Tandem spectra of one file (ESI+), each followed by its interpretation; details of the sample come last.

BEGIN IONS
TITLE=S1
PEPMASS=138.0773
67.0298 7 C3H3N2+ (loss of C2H5N3)
69.0455 10 C3H5N2+ (loss of C2H3N3)
70.0409 43
85.8662 5
94.0406 100 C4H4N3+ (loss of CH4N2)
96.9144 4
97.9483 5
111.0072 6
111.0665 6 C4H7N4+ (loss of HCN)
121.0512 81 C5H5N4+ (loss of NH3)
134.9778 7
138.0776 21 C5H8N5+ (precursor)
END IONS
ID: Likely formula C5H7N5 ([M+H]+, ion C5H8N5+). The spectrum may be mixed. Elutes at 10.5 min. CE 30.

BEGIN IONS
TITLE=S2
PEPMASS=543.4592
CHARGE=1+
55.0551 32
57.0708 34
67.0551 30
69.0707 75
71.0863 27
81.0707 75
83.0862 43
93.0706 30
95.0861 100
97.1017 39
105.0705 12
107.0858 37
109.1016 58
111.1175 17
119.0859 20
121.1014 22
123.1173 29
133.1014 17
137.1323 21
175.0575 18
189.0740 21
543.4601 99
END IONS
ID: By mass alone: 133.1014 C10H13+, 123.1173 C9H15+, 121.1014 C9H13+, 119.0859 C9H11+, 111.1175 C8H15+, 109.1016 C8H13+, 107.0858 C8H11+, 105.0705 C8H9+, 97.1017 C7H13+, 95.0861 C7H11+, 93.0706 C7H9+, 83.0862 C6H11+, 81.0707 C6H9+, 71.0863 C5H11+, 69.0707 C5H9+, 67.0551 C5H7+, 55.0551 C4H7+. Elutes at 10.5 min. CE 30.

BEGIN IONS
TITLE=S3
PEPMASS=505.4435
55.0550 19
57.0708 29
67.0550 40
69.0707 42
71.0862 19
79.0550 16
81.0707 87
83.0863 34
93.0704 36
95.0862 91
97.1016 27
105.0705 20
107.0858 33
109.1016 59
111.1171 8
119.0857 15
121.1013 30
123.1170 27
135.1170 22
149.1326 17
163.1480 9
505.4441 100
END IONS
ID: Ranked ion formulas (unconfirmed): C33H61OS+ (93% of fragment height). By mass alone: 149.1326 C11H17+, 135.1170 C10H15+, 123.1170 C9H15+, 121.1013 C9H13+, 119.0857 C9H11+, 111.1171 C8H15+, 109.1016 C8H13+, 107.0858 C8H11+, 105.0705 C8H9+, 97.1016 C7H13+, 95.0862 C7H11+, 93.0704 C7H9+, 83.0863 C6H11+, 81.0707 C6H9+, 79.0550 C6H7+, 71.0862 C5H11+, 69.0707 C5H9+, 67.0550 C5H7+, 55.0550 C4H7+. Elutes at 10.5 min. CE 30.

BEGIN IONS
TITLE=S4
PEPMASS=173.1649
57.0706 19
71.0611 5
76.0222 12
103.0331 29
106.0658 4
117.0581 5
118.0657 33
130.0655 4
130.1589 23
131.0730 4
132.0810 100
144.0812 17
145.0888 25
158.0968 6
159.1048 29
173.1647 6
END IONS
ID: Ion formula probably C9H21N2O+. This spectrum alone may not be enough to confirm it. Much of the strong signal is not assigned to this ion. The spectrum may be mixed. Elutes at 10.5 min. CE 30.

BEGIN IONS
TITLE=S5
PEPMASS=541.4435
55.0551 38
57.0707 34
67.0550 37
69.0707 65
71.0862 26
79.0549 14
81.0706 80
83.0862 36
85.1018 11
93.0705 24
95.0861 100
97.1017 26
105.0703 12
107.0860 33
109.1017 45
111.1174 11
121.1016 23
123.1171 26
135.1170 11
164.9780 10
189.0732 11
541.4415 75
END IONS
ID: By mass alone: 135.1170 C10H15+, 123.1171 C9H15+, 121.1016 C9H13+, 111.1174 C8H15+, 109.1017 C8H13+, 107.0860 C8H11+, 105.0703 C8H9+, 97.1017 C7H13+, 95.0861 C7H11+, 93.0705 C7H9+, 85.1018 C6H13+, 83.0862 C6H11+, 81.0706 C6H9+, 79.0549 C6H7+, 71.0862 C5H11+, 69.0707 C5H9+, 67.0550 C5H7+, 57.0707 C4H9+, 55.0551 C4H7+. Elutes at 10.5 min. CE 30.

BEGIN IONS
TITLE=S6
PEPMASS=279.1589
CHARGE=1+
57.0708 11 C4H9+
149.0235 100 C8H5O3+ (loss of C8H18O)
END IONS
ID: Tentatively Dibutyl phthalate, CCCCOC(=O)c1ccccc1C(=O)OCCCC or a related isomer (C16H22O4, [M+H]+). Elutes at 10.5 min. CE 30.
Possible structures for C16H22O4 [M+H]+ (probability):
  0.68 Dibutyl phthalate, CCCCOC(=O)c1ccccc1C(=O)OCCCC
  0.09 Diisobutyl phthalate, CC(C)COC(=O)c1ccccc1C(=O)OCC(C)C
  0.23 not listed

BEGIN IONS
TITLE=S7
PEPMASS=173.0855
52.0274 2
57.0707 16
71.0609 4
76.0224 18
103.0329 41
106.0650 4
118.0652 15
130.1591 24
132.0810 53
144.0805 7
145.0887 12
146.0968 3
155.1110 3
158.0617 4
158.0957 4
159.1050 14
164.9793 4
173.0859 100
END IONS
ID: Ion formula probably C6H13N4S+. Elutes at 10.5 min. CE 30.

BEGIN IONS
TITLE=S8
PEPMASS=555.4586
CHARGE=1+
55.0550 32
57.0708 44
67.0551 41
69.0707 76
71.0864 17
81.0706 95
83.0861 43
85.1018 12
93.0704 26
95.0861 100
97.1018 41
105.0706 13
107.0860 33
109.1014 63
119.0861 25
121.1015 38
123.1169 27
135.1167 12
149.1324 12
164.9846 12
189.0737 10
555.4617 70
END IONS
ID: By mass alone: 149.1324 C11H17+, 135.1167 C10H15+, 123.1169 C9H15+, 121.1015 C9H13+, 119.0861 C9H11+, 109.1014 C8H13+, 107.0860 C8H11+, 105.0706 C8H9+, 97.1018 C7H13+, 95.0861 C7H11+, 93.0704 C7H9+, 85.1018 C6H13+, 83.0861 C6H11+, 81.0706 C6H9+, 71.0864 C5H11+, 69.0707 C5H9+, 67.0551 C5H7+, 57.0708 C4H9+, 55.0550 C4H7+. Elutes at 10.5 min. CE 30.

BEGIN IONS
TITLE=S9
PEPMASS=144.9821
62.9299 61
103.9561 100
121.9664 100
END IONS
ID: Likely inorganic or metal-containing ion. Elutes at 10.5 min. CE 30.

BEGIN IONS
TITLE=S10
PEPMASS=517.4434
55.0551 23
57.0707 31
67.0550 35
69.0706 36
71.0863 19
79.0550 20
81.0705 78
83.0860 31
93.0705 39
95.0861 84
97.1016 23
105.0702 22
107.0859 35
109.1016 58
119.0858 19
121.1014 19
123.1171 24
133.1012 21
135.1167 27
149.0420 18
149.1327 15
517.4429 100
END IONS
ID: Ranked ion formulas (unconfirmed): C34H61OS+ (100% of fragment height). If right, neutral C34H60OS, [M+H]+. Under C34H61OS+: peaks explained: 149.1327 C11H17+, 149.0420 C9H9S+, 135.1167 C10H15+, 133.1012 C10H13+, 123.1171 C9H15+, 121.1014 C9H13+, 119.0858 C9H11+, 109.1016 C8H13+, 107.0859 C8H11+, 105.0702 C8H9+, 97.1016 C7H13+, 95.0861 C7H11+, 93.0705 C7H9+, 83.0860 C6H11+, 81.0705 C6H9+, 79.0550 C6H7+, 71.0863 C5H11+, 69.0706 C5H9+, 67.0550 C5H7+, 57.0707 C4H9+, 55.0551 C4H7+. Elutes at 10.5 min. CE 30.

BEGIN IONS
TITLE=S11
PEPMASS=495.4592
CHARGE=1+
55.0552 32 C4H7+
57.0708 48 C4H9+
62.9907 19 CH3OS+
67.0551 47 C5H7+
69.0707 87 C5H9+
71.0863 37 C5H11+
77.0062 18 C2H5OS+
79.0549 12 C6H7+
81.0706 69 C6H9+
83.0862 55 C6H11+
85.1018 18 C6H13+
93.0709 4 C7H9+
95.0861 72 C7H11+
97.1017 40 C7H13+
107.0858 6 C8H11+
109.1016 46 C8H13+
111.1173 19 C8H15+
121.1010 4 C9H13+
123.1171 24 C9H15+
164.9814 5
478.5005 4
495.4617 100 C32H63OS+ (precursor)
END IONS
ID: Ion formula probably C32H63OS+. Elutes at 10.5 min. CE 30.

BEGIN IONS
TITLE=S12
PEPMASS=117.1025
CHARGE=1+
72.0452 60 C3H6NO+ (loss of C2H7N)
74.0972 100 C4H12N+ (loss of HNCO)
100.0762 59 C5H10NO+ (loss of NH3)
117.1027 16 C5H13N2O+ (precursor)
END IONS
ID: Likely 1,1-diethylurea, CCN(CC)C(N)=O (C5H12N2O, [M+H]+). Elutes at 10.6 min. CE 30.
Possible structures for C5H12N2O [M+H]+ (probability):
  0.75 1,1-diethylurea, CCN(CC)C(N)=O
  0.25 not listed

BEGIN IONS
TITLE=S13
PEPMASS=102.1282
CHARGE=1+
58.0660 7 C3H8N+ (loss of C3H8)
72.0815 3 C4H10N+ (loss of C2H6)
74.0609 4
74.0972 22 C4H12N+ (loss of C2H4)
102.1283 100 C6H16N+ (precursor)
END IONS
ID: Likely Triethylamine, CCN(CC)CC (C6H15N, [M+H]+). Elutes at 10.6 min. CE 30.
Possible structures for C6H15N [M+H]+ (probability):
  0.76 Triethylamine, CCN(CC)CC
  0.24 not listed

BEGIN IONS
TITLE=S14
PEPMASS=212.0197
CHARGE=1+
57.0389 9
66.0983 10
70.9576 11
76.0818 10
135.8376 12
164.9851 19
165.0363 18
167.9936 100 C7H6NS2+ (loss of C2H4O)
194.0092 81 C9H8NS2+ (loss of H2O)
212.0199 47 C9H10NOS2+ (precursor)
END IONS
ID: Likely formula C9H9NOS2 ([M+H]+, ion C9H10NOS2+). This scan alone may not settle the call. Elutes at 10.6 min. CE 30.
Possible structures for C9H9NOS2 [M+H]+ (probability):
  0.37 2-(1,3-benzothiazol-2-ylsulfanyl)ethanol, OCCSc1nc2ccccc2s1
  0.06 1-(1,3-benzothiazol-2-ylsulfanyl)ethanol, CC(O)Sc1nc2ccccc2s1
  0.03 3-(1-hydroxyethyl)-1,3-benzothiazole-2-thione, CC(O)n1c(=S)sc2ccccc21
  0.54 not listed

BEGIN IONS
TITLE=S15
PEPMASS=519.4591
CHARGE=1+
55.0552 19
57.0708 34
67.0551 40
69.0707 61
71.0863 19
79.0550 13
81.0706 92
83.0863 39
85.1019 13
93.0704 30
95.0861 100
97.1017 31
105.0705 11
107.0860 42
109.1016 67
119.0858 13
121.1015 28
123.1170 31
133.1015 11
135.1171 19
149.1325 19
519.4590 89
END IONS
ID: Ranked ion formulas (unconfirmed): C34H63OS+ (91% of fragment height). By mass alone: 149.1325 C11H17+, 135.1171 C10H15+, 133.1015 C10H13+, 123.1170 C9H15+, 121.1015 C9H13+, 119.0858 C9H11+, 109.1016 C8H13+, 107.0860 C8H11+, 105.0705 C8H9+, 97.1017 C7H13+, 95.0861 C7H11+, 93.0704 C7H9+, 85.1019 C6H13+, 83.0863 C6H11+, 81.0706 C6H9+, 79.0550 C6H7+, 71.0863 C5H11+, 69.0707 C5H9+, 67.0551 C5H7+. Elutes at 10.6 min. CE 30.

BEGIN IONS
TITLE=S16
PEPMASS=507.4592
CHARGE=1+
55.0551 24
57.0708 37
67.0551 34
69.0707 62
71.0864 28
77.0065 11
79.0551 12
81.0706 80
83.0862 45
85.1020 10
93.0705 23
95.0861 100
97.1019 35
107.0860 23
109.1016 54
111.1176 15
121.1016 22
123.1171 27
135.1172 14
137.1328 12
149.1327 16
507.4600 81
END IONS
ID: Ranked ion formulas (unconfirmed): C33H63OS+ (100% of fragment height). Under C33H63OS+: fragments: 149.1327 C11H17+, 137.1328 C10H17+, 135.1172 C10H15+, 123.1171 C9H15+, 121.1016 C9H13+, 111.1176 C8H15+, 109.1016 C8H13+, 107.0860 C8H11+, 97.1019 C7H13+, 95.0861 C7H11+, 93.0705 C7H9+, 85.1020 C6H13+, 83.0862 C6H11+, 81.0706 C6H9+, 79.0551 C6H7+, 77.0065 C2H5OS+, 71.0864 C5H11+, 69.0707 C5H9+, 67.0551 C5H7+, 57.0708 C4H9+, 55.0551 C4H7+. Elutes at 10.6 min. CE 30.

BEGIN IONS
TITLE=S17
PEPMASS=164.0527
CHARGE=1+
81.0527 2
105.0342 2
109.0108 2 C6H5S+ (loss of C3H5N)
136.0214 3 C7H6NS+ (loss of C2H4)
149.0296 13 C8H7NS+•
164.0530 100 C9H10NS+ (precursor)
END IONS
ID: Tentatively 2-ethyl-1,3-benzothiazole, CCc1nc2ccccc2s1 (C9H9NS, [M+H]+). Elutes at 10.6 min. CE 30.
Possible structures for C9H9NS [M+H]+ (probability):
  0.69 2-ethyl-1,3-benzothiazole, CCc1nc2ccccc2s1
  0.31 not listed

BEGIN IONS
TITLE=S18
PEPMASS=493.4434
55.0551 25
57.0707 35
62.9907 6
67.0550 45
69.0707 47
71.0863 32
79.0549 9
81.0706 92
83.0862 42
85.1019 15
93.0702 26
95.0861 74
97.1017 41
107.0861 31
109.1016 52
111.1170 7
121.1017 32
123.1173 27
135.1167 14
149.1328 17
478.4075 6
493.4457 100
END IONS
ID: Ranked ion formulas (unconfirmed): C32H61OS+ (100% of fragment height). Under C32H61OS+: fragments: 149.1328 C11H17+, 135.1167 C10H15+, 123.1173 C9H15+, 121.1017 C9H13+, 111.1170 C8H15+, 109.1016 C8H13+, 107.0861 C8H11+, 97.1017 C7H13+, 95.0861 C7H11+, 93.0702 C7H9+, 85.1019 C6H13+, 83.0862 C6H11+, 81.0706 C6H9+, 79.0549 C6H7+, 71.0863 C5H11+, 69.0707 C5H9+, 67.0550 C5H7+, 62.9907 CH3OS+, 57.0707 C4H9+, 55.0551 C4H7+. Elutes at 10.6 min. CE 30.

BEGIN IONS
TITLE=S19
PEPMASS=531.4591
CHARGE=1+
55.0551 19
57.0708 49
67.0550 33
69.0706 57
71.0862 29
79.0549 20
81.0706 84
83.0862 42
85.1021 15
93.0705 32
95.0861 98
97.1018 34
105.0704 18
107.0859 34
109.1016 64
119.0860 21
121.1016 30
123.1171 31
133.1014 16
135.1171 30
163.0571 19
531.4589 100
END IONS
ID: Ranked ion formulas (unconfirmed): C35H63OS+ (96% of fragment height). By mass alone: 135.1171 C10H15+, 133.1014 C10H13+, 123.1171 C9H15+, 121.1016 C9H13+, 119.0860 C9H11+, 109.1016 C8H13+, 107.0859 C8H11+, 105.0704 C8H9+, 97.1018 C7H13+, 95.0861 C7H11+, 93.0705 C7H9+, 85.1021 C6H13+, 83.0862 C6H11+, 81.0706 C6H9+, 79.0549 C6H7+, 71.0862 C5H11+, 69.0706 C5H9+, 67.0550 C5H7+, 57.0708 C4H9+, 55.0551 C4H7+. Elutes at 10.6 min. CE 30.

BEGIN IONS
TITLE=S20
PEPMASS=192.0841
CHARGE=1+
54.9627 2
90.0773 2
98.0286 2
111.9014 2
119.0493 10
149.0296 8 C8H7NS+•
150.0371 12 C8H8NS+ (loss of C3H6)
163.0450 13 C9H9NS+•
164.9890 4
165.0355 3
192.0842 100 C11H14NS+ (precursor)
END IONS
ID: Ion formula probably C11H14NS+. This spectrum alone may not be enough to confirm it. Elutes at 10.6 min. CE 30.

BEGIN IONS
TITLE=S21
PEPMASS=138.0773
67.0299 13 C3H3N2+ (loss of C2H5N3)
69.0455 16 C3H5N2+ (loss of C2H3N3)
70.0408 40
94.0406 85 C4H4N3+ (loss of CH4N2)
111.0071 5
121.0513 100 C5H5N4+ (loss of NH3)
138.0776 14 C5H8N5+ (precursor)
END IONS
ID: Likely formula C5H7N5 ([M+H]+, ion C5H8N5+). The spectrum may be mixed. Elutes at 10.6 min. CE 30.

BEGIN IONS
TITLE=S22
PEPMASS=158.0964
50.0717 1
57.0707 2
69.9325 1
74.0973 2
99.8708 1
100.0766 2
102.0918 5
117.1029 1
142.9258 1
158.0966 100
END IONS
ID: Ion formula probably C11H12N+. This scan alone may not settle the call. Elutes at 10.6 min. CE 30.

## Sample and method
Source: Homo sapiens
Mass spectrometer: Thermo Q Exactive Orbitrap
Run details: treatment: normoxia (control); material: cultured cells; strain: T24 bladder cancer cell line; time: 24 h; method: positive mode, reversed phase; chromatography: Reversed phase; Acquity UPLC HSS T3 (150 x 2.1mm,1.8um)
Dataset: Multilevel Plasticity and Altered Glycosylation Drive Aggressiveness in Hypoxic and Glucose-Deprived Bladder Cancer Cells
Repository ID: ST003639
